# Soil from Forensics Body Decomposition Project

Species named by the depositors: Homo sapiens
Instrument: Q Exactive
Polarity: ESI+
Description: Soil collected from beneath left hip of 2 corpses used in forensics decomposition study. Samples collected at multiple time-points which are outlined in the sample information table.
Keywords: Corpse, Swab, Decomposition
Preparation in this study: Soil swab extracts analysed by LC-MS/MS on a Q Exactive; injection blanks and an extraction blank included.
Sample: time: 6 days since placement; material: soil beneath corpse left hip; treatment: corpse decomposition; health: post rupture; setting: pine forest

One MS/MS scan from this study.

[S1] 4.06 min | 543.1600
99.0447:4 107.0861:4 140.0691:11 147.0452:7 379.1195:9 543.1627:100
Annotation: Ion formula probably C29H28NaO9+. This ion alone may not settle the call.
Fragment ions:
  99.0447 C5H7O2+
  107.0861 C8H11+
  147.0452 C9H7O2+
  379.1195 C22H19O6+
  543.1627 C29H28NaO9+ (precursor)
